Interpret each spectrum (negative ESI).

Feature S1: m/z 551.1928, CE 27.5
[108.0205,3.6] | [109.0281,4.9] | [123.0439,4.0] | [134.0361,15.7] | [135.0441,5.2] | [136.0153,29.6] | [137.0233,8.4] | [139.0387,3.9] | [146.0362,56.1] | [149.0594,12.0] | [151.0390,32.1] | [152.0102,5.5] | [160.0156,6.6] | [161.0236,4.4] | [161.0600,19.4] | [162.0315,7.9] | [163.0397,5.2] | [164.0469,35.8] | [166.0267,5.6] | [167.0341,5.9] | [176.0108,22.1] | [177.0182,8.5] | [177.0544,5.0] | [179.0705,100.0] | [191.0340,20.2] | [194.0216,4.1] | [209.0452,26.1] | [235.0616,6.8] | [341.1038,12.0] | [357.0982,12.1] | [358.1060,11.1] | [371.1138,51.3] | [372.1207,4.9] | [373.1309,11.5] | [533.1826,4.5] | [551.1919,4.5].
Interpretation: Candidate ion formulas, none certain: C31H27N4O6- 0.13. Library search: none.

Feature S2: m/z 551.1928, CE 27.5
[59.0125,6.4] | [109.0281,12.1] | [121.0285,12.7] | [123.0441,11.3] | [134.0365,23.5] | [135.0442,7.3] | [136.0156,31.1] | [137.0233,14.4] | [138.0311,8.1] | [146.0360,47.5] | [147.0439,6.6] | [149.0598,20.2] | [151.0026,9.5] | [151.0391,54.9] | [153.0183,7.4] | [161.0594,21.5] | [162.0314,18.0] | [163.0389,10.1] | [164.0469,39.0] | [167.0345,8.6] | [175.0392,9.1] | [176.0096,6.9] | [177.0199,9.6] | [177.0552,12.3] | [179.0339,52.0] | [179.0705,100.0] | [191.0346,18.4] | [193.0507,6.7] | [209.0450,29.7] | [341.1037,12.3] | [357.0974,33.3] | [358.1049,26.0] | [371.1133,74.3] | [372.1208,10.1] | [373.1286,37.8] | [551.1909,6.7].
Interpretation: Small ions: 138.0311 C5H4N3O2-. No formula scored well. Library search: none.

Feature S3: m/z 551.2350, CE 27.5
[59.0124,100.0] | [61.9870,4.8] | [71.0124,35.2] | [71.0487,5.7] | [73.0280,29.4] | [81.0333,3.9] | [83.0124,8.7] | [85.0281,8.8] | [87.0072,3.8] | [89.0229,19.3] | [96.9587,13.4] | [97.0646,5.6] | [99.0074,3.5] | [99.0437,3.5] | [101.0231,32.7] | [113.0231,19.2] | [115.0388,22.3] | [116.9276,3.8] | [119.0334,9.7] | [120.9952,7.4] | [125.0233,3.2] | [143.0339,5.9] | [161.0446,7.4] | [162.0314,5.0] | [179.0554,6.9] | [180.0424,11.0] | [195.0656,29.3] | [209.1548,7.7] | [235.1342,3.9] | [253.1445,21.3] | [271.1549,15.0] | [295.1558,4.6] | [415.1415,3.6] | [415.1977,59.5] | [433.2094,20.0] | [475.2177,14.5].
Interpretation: Composition C24H39O14-; not identified further.

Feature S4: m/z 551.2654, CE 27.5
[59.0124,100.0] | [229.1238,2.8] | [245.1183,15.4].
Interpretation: Best ion formula, uncertain: C32H39O8-.

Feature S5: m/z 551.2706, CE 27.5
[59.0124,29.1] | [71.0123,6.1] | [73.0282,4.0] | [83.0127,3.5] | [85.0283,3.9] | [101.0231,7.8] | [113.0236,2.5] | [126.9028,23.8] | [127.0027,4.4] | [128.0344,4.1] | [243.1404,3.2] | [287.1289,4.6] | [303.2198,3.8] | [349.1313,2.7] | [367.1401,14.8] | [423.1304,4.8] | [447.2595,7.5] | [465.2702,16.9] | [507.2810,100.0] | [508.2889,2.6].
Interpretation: Neutral losses: CO2 to 507.2810, C3H2O3 to 465.2702. No formula scored well. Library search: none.

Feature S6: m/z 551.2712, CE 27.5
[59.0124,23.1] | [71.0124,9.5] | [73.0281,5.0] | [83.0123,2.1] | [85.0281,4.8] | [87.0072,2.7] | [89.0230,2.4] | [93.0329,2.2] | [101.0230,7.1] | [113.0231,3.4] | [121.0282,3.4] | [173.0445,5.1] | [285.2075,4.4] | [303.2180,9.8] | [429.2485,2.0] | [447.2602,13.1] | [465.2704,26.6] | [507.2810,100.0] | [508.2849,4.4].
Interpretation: Neutral losses: CO2 to 507.2810, C3H2O3 to 465.2704. No formula scored well. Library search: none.

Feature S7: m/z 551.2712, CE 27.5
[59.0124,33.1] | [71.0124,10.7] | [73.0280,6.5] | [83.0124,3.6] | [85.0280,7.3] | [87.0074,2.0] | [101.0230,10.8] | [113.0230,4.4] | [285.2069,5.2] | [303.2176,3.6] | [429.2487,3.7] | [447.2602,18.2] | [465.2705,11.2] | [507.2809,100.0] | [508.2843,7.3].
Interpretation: Neutral losses: CO2 to 507.2809, C3H2O3 to 465.2705. No formula scored well. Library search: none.

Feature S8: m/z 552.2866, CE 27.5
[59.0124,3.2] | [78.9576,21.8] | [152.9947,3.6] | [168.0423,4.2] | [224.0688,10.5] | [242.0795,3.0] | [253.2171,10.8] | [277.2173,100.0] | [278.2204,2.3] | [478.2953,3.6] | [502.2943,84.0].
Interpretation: A weak lead: LPC 18:3, C26H48NO7P, [M+Cl]-.
Peaks:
224.0688: C7H15NO5P-
253.2171: C16H29O2-
277.2173: C18H29O2-

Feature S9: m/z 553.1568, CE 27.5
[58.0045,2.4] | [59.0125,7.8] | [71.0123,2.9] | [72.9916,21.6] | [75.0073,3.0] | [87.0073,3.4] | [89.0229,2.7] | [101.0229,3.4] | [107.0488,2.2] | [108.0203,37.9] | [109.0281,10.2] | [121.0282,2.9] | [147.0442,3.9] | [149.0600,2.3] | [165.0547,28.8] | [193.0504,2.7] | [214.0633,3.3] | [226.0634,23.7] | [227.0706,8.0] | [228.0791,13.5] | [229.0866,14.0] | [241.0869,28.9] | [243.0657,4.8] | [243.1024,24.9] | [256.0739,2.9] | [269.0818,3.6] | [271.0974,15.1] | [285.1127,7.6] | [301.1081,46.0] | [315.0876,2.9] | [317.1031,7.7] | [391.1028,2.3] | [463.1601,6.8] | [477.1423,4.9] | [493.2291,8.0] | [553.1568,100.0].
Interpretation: Ion C25H29O14-, likely [M-H]- of C25H30O14; structure open.
Peaks:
149.0600: C9H9O2-
193.0504: C10H9O4-
226.0634: C14H10O3-•
228.0791: C14H12O3-•
229.0866: C14H13O3-
241.0869: C15H13O3-
243.0657: C14H11O4-
243.1024: C15H15O3-
269.0818: C16H13O4-
271.0974: C16H15O4-
285.1127: C17H17O4-
301.1081: C17H17O5-
315.0876: C17H15O6-
317.1031: C17H17O6-
391.1028: C19H19O9-
463.1601: C23H27O10- loss of C2H2O4
477.1423: C23H25O11- loss of C2H4O3
553.1568: precursor

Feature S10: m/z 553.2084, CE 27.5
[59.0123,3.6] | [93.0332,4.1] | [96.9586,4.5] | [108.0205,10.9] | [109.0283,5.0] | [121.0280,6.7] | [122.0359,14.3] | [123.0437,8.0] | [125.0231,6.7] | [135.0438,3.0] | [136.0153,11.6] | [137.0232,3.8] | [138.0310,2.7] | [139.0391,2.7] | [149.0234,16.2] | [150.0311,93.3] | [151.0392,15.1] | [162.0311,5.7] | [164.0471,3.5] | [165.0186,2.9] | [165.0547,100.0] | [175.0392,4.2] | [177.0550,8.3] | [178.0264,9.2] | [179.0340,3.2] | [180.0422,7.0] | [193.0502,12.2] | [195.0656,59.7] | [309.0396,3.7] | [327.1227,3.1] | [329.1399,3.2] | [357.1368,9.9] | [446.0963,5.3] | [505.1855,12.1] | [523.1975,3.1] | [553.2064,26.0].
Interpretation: Small ions: 150.0311 C6H4N3O2-, 122.0359 C5H4N3O-, 108.0205 C4H2N3O-. No formula scored well. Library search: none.

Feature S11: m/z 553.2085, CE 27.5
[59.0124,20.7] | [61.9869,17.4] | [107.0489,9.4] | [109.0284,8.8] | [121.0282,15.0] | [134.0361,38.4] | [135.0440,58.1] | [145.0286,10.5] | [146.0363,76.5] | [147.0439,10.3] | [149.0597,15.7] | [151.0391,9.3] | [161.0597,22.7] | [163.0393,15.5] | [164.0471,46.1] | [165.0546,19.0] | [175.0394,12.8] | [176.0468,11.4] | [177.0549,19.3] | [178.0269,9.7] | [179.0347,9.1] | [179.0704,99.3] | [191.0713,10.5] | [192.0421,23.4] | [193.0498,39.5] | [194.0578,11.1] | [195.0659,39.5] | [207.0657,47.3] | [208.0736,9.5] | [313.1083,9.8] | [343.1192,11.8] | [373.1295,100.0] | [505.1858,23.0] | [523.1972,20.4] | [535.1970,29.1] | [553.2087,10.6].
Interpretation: No formula scored well. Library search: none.

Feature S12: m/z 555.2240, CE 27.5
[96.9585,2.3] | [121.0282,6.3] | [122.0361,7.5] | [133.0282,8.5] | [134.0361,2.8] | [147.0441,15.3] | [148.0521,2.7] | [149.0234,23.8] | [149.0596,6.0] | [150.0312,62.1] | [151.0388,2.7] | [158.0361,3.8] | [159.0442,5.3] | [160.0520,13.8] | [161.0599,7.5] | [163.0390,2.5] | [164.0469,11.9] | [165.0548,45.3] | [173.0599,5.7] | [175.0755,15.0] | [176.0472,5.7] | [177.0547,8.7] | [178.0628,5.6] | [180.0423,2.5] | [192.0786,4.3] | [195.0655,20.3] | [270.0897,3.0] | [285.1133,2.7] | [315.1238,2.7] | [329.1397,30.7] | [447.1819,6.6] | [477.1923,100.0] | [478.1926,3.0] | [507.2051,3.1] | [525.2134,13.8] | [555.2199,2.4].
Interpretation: Neutral losses: CH2O to 525.2134. Small ions: 150.0312 C6H4N3O2-, 122.0361 C5H4N3O-. No formula scored well. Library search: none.

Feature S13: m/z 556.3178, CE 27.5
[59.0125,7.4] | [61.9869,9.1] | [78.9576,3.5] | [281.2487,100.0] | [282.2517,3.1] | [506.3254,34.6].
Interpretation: A weak lead: LPC 18:1, C26H52NO7P, [M+Cl]-.
Peaks:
281.2487: C18H33O2-

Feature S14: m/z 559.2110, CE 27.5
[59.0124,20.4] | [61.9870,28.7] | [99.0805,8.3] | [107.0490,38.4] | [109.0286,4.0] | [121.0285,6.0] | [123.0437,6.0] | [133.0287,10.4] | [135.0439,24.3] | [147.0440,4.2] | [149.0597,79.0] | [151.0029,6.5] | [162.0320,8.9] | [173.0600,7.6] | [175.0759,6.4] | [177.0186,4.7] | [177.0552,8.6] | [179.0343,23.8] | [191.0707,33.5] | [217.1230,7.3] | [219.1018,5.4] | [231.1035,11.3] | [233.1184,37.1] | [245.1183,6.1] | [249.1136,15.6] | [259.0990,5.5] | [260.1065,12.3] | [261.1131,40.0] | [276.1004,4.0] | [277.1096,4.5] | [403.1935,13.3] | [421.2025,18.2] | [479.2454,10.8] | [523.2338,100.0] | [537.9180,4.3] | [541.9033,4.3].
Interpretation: Best ion formula, uncertain: C30H36ClO8-.
Peaks:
109.0286: C6H5O2-
173.0600: C11H9O2-
175.0759: C11H11O2-
177.0186: C9H5O4-
177.0552: C10H9O3-
179.0343: C9H7O4-
191.0707: C11H11O3-
217.1230: C14H17O2-
231.1035: C14H15O3-
233.1184: C14H17O3-
245.1183: C15H17O3-
249.1136: C14H17O4-
260.1065: C15H16O4-•
261.1131: C15H17O4-
421.2025: C26H29O5-
479.2454: C29H35O6- loss of CHClO2
523.2338: C30H35O8- loss of HCl

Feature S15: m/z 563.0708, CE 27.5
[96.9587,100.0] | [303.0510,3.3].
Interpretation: Reads as inorganic or metal-containing ion.

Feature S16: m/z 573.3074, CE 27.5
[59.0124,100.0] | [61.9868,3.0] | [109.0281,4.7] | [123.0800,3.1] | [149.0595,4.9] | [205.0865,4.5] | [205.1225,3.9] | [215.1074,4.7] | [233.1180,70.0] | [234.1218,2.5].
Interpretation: Best ion formula, uncertain: C32H45O9-.

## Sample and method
Study organism: Ginkgo biloba
Acquired on: Q Exactive
Study: Reference metabolome of Ginkgo biloba, several tissues, redundant spectra removed
